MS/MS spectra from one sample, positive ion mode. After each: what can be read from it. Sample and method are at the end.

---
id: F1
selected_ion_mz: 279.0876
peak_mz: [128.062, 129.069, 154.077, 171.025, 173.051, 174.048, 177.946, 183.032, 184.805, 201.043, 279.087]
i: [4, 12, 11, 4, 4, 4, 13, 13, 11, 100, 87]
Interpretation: Ranked ion formulas (unconfirmed): C12H12FN4O3+, score 0.25. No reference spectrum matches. tR 1.8 min. Energy setting: 15.

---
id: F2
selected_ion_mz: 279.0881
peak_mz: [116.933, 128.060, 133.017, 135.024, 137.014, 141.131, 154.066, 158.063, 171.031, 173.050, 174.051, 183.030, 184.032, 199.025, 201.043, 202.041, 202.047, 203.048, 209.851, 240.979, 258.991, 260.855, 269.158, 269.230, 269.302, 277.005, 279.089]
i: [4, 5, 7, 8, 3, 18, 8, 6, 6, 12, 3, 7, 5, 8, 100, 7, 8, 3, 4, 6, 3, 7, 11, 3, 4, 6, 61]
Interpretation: Losses from the precursor: C6H6 to 201.043. Ranked ion formulas (unconfirmed): C12H12FN4O3+, score 0.11. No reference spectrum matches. tR 1.8 min. Energy setting: 15.

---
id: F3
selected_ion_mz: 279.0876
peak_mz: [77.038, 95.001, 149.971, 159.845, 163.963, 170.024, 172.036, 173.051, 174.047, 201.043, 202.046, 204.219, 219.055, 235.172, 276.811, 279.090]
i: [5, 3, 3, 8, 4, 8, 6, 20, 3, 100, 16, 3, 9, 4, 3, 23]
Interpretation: Likely iron adduct ion: FeC14H23S+. tR 1.8 min. Energy setting: 15.

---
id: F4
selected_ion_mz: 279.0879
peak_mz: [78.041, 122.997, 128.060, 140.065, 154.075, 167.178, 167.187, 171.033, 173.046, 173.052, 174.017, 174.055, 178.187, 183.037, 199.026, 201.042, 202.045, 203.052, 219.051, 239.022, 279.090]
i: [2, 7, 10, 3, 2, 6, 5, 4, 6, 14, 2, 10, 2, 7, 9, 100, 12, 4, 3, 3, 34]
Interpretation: Likely iron adduct ion: FeC14H23S+. tR 1.6 min. Energy setting: 15.

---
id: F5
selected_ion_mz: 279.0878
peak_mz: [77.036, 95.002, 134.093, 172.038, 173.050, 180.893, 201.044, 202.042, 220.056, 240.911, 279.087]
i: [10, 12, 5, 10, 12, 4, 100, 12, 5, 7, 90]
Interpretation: Ranked ion formulas (unconfirmed): C12H12FN4O3+, score 0.29. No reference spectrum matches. tR 1.5 min. Energy setting: 15.

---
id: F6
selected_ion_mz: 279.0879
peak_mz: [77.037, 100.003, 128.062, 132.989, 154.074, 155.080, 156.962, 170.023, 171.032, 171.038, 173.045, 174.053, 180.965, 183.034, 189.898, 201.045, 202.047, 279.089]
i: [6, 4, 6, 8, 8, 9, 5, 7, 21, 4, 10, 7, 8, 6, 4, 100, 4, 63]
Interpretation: Ranked ion formulas (unconfirmed): C12H12FN4O3+, score 0.28. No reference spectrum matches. tR 1.6 min. Energy setting: 15.

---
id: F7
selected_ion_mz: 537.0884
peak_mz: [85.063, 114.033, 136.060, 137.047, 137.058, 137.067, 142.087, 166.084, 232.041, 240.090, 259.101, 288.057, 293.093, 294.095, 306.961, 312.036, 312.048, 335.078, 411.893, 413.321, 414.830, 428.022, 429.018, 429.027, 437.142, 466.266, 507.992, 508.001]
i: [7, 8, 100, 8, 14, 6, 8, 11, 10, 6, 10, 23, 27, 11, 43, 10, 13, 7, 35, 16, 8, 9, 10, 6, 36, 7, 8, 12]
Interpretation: Reads as multiply charged ion. This ion alone may not settle the call. tR 1.6 min. Energy setting: 15.

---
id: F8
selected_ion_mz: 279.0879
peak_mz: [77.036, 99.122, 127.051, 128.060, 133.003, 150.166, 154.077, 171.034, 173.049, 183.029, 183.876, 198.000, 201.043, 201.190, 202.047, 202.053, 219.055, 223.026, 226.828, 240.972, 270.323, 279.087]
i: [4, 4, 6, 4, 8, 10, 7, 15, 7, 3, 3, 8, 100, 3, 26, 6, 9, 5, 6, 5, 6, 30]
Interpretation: Likely iron adduct ion: FeC14H23S+. tR 1.6 min. Energy setting: 15.

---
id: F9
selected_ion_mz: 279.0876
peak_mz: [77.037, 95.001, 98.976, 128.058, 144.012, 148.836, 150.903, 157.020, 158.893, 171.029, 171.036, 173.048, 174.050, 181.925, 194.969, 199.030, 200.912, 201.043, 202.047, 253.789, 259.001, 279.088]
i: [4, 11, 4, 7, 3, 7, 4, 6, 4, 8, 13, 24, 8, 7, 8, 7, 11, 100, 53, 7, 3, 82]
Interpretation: Likely iron adduct ion: FeC14H23S+. tR 1.6 min. Energy setting: 15.

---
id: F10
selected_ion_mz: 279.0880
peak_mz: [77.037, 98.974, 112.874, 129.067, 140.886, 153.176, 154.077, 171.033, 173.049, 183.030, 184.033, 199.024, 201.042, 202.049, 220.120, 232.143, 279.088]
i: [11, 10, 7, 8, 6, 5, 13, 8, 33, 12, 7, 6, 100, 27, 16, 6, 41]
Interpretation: Likely iron adduct ion: FeC14H23S+. tR 1.7 min. Energy setting: 15.

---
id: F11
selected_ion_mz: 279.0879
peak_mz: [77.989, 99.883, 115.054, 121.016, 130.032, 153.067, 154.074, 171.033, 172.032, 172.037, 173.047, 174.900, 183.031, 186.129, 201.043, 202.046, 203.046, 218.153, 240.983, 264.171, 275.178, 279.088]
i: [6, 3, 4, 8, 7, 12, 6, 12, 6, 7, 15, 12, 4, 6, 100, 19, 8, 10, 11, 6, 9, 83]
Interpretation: Likely iron adduct ion: FeC14H23S+. tR 1.6 min. Energy setting: 15.

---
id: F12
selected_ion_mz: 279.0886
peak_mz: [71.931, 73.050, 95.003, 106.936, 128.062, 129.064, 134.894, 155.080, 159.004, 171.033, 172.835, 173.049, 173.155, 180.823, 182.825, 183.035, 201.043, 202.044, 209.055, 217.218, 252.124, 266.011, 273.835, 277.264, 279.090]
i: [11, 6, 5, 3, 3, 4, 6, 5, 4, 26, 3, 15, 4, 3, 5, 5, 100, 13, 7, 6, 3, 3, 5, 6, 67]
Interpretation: Likely iron adduct ion: FeC14H23S+. tR 1.6 min. Energy setting: 15.

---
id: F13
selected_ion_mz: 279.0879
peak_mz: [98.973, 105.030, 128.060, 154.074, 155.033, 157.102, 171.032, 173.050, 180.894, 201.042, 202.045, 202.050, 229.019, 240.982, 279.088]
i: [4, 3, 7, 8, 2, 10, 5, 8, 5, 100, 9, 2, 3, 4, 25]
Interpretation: Likely iron adduct ion: FeC14H23S+. tR 1.7 min. Energy setting: 15.

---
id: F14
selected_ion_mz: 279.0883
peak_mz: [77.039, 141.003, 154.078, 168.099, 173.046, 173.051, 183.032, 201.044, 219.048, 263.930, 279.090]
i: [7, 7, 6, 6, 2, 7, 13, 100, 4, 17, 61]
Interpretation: Ranked ion formulas (unconfirmed): C12H12FN4O3+, score 0.29. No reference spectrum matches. tR 1.7 min. Energy setting: 15.

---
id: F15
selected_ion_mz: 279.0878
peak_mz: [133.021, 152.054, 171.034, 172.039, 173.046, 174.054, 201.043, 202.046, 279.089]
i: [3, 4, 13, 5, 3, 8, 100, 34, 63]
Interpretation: Likely iron adduct ion: FeC14H23S+. tR 1.6 min. Energy setting: 15.

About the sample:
MS platform: Waters SYNAPT G2-S
